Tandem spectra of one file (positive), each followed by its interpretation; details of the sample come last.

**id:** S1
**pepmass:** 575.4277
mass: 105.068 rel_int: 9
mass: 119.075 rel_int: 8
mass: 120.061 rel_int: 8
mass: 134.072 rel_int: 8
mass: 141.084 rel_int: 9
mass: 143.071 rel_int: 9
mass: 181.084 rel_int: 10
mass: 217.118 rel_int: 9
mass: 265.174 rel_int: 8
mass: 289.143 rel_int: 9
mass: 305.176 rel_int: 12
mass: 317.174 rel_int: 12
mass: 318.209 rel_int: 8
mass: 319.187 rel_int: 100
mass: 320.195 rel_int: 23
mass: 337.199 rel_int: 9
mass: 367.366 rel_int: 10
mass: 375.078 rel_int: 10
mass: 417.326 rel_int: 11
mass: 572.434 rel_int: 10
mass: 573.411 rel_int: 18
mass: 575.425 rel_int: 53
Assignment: Best ion formula, uncertain: C33H60NaO6+. Estimated probability 0.57. Retention 534 s.
Fragment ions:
- 143.071 C7H11O3+
- 181.084 C8H14NaO3+
- 305.176 C18H25O4+
- 317.174 C17H26NaO4+
- 319.187 C17H28NaO4+
- 575.425 precursor

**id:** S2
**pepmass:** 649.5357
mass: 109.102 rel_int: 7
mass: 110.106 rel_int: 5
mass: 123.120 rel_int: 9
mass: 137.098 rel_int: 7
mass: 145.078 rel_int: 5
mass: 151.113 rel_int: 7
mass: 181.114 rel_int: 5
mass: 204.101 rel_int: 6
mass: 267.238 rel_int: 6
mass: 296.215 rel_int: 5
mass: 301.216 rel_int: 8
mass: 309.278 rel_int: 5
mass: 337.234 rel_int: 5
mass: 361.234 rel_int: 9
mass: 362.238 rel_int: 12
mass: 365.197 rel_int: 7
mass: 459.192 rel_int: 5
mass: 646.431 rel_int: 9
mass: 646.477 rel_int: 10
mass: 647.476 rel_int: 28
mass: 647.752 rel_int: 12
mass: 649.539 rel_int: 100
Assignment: Small ions: 151.113 C10H15O+, 109.102 C8H13+. Retention 569 s.

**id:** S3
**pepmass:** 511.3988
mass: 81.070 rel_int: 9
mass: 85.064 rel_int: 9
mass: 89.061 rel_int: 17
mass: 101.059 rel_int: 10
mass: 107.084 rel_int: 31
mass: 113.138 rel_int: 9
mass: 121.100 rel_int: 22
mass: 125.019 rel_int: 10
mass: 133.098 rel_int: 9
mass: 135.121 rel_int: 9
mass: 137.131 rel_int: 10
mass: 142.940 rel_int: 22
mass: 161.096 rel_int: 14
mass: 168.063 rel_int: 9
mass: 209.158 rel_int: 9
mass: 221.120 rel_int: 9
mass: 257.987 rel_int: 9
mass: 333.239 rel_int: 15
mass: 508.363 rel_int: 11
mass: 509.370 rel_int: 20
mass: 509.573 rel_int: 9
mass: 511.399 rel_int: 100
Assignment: Small ions: 89.061 C4H9O2+, 81.070 C6H9+. Commonly read as 89.061 (polyethylene glycol unit), though other structures fit. Retention 480 s.

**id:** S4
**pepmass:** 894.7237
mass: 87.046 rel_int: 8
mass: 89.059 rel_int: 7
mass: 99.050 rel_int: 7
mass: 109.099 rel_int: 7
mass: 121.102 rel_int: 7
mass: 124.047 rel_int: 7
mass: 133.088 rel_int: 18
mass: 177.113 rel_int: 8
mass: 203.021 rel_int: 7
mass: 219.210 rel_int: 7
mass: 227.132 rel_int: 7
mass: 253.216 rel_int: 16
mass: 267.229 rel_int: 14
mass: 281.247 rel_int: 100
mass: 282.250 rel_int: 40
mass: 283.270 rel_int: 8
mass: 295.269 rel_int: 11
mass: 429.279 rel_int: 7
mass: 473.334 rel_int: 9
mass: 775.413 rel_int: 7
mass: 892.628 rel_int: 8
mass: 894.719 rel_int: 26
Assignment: Small ions: 121.102 C9H13+, 89.059 C4H9O2+. Retention 590 s.

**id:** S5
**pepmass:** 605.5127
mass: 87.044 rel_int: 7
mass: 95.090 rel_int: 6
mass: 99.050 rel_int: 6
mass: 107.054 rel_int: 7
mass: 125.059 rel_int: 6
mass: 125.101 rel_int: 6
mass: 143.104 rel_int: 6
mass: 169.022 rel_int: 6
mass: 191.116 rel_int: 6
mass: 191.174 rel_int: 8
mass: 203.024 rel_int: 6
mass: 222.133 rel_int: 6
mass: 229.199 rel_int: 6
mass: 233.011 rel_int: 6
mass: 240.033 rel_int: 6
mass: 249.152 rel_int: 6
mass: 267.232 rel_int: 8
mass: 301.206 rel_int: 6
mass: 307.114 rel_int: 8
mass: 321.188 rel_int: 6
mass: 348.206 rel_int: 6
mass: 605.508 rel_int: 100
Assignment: Best ion formula, uncertain: C36H70NaO5+. This ion alone may not settle the call. Retention 585 s.

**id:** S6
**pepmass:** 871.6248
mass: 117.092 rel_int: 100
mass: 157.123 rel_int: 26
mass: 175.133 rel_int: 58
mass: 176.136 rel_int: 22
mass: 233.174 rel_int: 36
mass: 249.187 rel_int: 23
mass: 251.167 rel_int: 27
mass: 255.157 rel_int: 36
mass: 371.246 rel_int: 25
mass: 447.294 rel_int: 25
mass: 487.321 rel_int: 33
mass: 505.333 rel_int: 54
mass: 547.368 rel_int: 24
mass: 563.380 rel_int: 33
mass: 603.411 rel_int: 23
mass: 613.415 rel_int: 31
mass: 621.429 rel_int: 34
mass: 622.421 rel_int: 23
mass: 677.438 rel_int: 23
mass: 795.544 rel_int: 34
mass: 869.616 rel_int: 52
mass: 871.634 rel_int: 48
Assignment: Small ions: 157.123 C9H17O2+, 117.092 C6H13O2+. Retention 531 s.

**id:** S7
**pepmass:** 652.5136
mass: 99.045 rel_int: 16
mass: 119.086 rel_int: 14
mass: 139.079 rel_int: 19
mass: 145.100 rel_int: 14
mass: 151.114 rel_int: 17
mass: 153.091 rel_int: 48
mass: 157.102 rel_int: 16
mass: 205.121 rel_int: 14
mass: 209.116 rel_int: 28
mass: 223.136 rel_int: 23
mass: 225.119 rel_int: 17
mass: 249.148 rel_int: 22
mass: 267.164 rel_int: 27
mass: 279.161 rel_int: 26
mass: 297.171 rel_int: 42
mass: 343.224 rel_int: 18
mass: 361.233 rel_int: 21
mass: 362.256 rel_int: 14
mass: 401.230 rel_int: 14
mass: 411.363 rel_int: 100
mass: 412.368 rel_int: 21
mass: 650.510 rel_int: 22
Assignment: Best ion formula, uncertain: C38H70NO7+. This ion alone may not settle the call. Retention 539 s.

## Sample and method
Source: Homo sapiens
Mass spectrometer: maXis
Run details: clinical group: transplant recipients, chronic illness; method: reverse phase C18, ESI positive, maXis Impact HD; side: Left; extract: methanol 100%; material: face skin swab; treatment: immunosuppressant therapy after organ transplant; time: lab visit
Data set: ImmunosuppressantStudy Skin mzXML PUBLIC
